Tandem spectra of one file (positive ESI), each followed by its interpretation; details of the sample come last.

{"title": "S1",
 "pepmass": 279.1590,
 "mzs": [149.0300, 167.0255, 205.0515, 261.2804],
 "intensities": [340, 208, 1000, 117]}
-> Composition C16H23O4+; not identified further. A better scan would help confirm this. Some main peaks are unassigned, so the spectrum may be mixed. Observed at 47.3 min.

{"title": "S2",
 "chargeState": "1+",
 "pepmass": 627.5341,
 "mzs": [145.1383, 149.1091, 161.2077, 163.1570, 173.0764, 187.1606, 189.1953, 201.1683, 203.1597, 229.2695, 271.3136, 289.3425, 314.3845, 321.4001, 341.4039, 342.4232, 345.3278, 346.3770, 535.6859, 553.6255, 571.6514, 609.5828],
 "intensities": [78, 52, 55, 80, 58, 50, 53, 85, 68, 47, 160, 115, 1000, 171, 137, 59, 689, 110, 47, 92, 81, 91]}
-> Tentative composition C41H71O4+. A better scan would help confirm this. Some main peaks are unassigned, so the spectrum may be mixed. Observed at 47.5 min.

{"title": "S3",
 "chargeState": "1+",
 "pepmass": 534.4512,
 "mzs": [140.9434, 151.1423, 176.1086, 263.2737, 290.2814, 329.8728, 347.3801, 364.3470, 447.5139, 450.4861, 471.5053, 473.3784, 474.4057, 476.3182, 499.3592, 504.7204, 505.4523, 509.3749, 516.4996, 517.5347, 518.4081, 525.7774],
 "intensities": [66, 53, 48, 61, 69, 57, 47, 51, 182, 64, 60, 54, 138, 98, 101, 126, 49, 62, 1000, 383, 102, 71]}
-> Tentative composition C33H60NO4+. A better scan would help confirm this. Some main peaks are unassigned, so the spectrum may be mixed. Observed at 47.7 min.

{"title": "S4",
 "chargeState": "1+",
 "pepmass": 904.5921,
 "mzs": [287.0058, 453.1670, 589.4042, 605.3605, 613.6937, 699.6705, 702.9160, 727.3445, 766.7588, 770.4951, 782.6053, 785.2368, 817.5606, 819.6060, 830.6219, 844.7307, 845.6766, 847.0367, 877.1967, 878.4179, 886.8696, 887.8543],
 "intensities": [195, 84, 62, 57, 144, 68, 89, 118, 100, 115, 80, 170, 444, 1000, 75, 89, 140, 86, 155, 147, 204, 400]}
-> Tentative composition C47H87NO13P+. Observed at 47.7 min.

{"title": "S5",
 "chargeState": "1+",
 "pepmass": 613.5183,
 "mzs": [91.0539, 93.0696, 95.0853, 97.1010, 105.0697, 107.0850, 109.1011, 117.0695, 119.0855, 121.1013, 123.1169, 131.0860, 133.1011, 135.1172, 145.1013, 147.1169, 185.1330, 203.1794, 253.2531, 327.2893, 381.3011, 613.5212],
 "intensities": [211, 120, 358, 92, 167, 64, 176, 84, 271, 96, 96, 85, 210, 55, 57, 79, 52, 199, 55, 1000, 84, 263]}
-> Tentative composition C40H69O4+. Observed at 47.7 min.
Annotated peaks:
  m/z 91.0539 C7H7+
  m/z 93.0696 C7H9+
  m/z 95.0853 C7H11+
  m/z 97.1010 C7H13+
  m/z 105.0697 C8H9+
  m/z 107.0850 C8H11+
  m/z 109.1011 C8H13+
  m/z 117.0695 C9H9+
  m/z 119.0855 C9H11+
  m/z 121.1013 C9H13+
  m/z 123.1169 C9H15+
  m/z 131.0860 C10H11+
  m/z 133.1011 C10H13+
  m/z 135.1172 C10H15+
  m/z 145.1013 C11H13+
  m/z 147.1169 C11H15+
  m/z 185.1330 C14H17+
  m/z 203.1794 C15H23+
  m/z 253.2531 C17H33O+
  m/z 327.2893 C20H39O3+
  m/z 381.3011 C23H41O4+
  m/z 613.5212 precursor

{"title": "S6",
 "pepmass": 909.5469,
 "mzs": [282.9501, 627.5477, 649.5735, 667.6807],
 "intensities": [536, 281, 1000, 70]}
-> A weak lead: PI 38:4, C47H83O13P, [M+Na]+. Another ion of the same compound would help confirm this. Observed at 47.8 min.
Annotated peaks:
  m/z 282.9501 C6H4O11P+

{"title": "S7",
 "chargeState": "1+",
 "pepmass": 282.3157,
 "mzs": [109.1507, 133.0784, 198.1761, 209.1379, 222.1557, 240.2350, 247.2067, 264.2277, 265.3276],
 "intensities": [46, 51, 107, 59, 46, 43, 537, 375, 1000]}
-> Tentative composition C19H40N+. A better scan would help confirm this. Some main peaks are unassigned, so the spectrum may be mixed. Observed at 47.8 min.

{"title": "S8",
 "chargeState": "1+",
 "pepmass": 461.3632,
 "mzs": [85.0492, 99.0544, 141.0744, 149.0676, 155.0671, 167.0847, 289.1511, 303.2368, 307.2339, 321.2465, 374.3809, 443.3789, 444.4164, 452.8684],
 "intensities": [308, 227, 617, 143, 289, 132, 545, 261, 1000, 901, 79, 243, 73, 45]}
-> Tentative composition C29H49O4+. A better scan would help confirm this. Some main peaks are unassigned, so the spectrum may be mixed. Observed at 47.9 min.

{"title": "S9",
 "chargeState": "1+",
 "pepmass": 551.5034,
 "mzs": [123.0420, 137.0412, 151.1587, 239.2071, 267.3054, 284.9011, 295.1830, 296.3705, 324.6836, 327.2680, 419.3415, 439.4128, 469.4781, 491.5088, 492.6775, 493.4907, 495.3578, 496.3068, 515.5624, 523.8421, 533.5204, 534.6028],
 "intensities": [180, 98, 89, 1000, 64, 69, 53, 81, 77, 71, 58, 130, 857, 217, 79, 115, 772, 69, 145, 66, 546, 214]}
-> Composition C35H67O4+; not identified further. A better scan would help confirm this. Observed at 48.1 min.

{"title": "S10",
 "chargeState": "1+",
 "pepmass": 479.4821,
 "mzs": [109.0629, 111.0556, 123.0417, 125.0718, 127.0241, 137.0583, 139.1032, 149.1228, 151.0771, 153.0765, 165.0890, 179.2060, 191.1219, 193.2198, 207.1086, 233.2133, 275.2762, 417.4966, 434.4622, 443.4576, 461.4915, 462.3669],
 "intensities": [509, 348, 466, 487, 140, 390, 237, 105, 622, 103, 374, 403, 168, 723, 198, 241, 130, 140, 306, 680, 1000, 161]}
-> Losses from the precursor: CH3NO to 434.4622. By mass alone: 111.0556 C5H7N2O+. No formula scored well. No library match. Observed at 48.3 min.

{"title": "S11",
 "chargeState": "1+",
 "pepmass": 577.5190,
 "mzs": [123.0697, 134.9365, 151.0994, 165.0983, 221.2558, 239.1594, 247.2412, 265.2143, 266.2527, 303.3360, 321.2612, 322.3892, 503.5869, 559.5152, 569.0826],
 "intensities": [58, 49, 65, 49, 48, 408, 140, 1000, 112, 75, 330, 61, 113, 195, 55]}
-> Tentative composition C37H69O4+. Observed at 48.3 min.

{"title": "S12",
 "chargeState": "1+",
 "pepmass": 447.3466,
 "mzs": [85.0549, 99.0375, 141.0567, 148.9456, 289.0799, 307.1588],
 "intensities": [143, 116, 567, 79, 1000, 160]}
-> Tentative composition C28H47O4+. A better scan would help confirm this. Some main peaks are unassigned, so the spectrum may be mixed. Observed at 48.4 min.

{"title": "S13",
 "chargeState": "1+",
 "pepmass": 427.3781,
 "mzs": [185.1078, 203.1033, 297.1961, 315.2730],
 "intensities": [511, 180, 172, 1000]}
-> Composition C26H51O4+; not identified further. A better scan would help confirm this. Some main peaks are unassigned, so the spectrum may be mixed. Observed at 48.4 min.

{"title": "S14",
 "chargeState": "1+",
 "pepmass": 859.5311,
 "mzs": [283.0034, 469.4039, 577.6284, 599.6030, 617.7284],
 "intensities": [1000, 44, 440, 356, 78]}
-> Composition C43H81NaO13P+; not identified further. A better scan would help confirm this. Observed at 48.6 min.

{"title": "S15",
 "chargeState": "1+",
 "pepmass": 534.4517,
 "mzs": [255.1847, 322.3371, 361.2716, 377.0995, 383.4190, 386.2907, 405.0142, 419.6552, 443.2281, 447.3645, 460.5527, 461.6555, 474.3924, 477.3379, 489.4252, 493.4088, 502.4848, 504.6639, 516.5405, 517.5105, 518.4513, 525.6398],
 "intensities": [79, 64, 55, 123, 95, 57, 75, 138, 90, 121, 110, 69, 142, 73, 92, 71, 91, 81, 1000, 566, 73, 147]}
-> Tentative composition C33H60NO4+. A better scan would help confirm this. Some main peaks are unassigned, so the spectrum may be mixed. Observed at 48.8 min.

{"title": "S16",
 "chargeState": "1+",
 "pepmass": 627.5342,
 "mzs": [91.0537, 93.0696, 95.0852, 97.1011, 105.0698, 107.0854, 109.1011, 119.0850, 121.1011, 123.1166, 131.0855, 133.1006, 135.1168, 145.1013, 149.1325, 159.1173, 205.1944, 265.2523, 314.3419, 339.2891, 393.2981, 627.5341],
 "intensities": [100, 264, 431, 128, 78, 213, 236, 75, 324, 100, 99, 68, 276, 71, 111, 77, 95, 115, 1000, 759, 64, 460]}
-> Tentative composition C41H71O4+. Observed at 49.1 min.
Annotated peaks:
  m/z 91.0537 C7H7+
  m/z 93.0696 C7H9+
  m/z 95.0852 C7H11+
  m/z 97.1011 C7H13+
  m/z 105.0698 C8H9+
  m/z 107.0854 C8H11+
  m/z 109.1011 C8H13+
  m/z 119.0850 C9H11+
  m/z 121.1011 C9H13+
  m/z 123.1166 C9H15+
  m/z 131.0855 C10H11+
  m/z 133.1006 C10H13+
  m/z 135.1168 C10H15+
  m/z 145.1013 C11H13+
  m/z 149.1325 C11H17+
  m/z 159.1173 C12H15+
  m/z 205.1944 C15H25+
  m/z 265.2523 C18H33O+
  m/z 339.2891 C21H39O3+
  m/z 393.2981 C24H41O4+
  m/z 627.5341 precursor

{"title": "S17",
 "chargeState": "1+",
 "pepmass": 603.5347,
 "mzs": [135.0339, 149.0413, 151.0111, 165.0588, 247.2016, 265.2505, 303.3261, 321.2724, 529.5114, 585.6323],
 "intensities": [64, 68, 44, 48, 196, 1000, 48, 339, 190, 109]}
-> Composition C39H71O4+; not identified further. A better scan would help confirm this. Observed at 49.2 min.

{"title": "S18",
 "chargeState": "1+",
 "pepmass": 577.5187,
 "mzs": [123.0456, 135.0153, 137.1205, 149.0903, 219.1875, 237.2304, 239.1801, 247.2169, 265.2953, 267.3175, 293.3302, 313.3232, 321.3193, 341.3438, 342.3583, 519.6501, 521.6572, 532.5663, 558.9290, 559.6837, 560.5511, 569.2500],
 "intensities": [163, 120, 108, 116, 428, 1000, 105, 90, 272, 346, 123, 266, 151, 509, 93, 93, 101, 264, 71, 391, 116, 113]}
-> Composition C37H69O4+; not identified further. A better scan would help confirm this. Observed at 49.5 min.

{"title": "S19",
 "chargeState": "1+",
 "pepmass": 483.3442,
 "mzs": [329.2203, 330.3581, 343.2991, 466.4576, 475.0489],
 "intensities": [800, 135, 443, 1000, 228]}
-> Tentative composition C29H48NaO4+. Another ion of the same compound would help confirm this. Observed at 49.5 min.

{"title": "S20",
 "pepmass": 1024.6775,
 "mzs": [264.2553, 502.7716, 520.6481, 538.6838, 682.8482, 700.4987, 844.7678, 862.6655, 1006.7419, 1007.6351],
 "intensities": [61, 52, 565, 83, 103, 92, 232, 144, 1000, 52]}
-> Tentative composition C52H98NO18+. A better scan would help confirm this. Some main peaks are unassigned, so the spectrum may be mixed. Observed at 49.6 min.

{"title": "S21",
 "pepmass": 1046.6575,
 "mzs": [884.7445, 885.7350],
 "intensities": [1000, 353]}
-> Tentative composition C52H97NNaO18+. A better scan would help confirm this. Observed at 49.7 min.

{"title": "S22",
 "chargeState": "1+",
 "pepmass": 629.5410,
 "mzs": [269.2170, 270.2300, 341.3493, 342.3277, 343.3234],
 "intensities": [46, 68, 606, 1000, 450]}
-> Tentative composition C41H71O4+. What was isolated is the M+2 isotope of that ion. Observed at 50.0 min.

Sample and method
Source: Homo sapiens
Acquired on: LTQ Orbitrap Velos
Sample: method: lipidomics LC-MS/MS, positive mode, HSS T3, LTQ Orbitrap Velos; time: 12 h; material: primary lung fibroblasts; treatment: mock infection (no virus)
Study: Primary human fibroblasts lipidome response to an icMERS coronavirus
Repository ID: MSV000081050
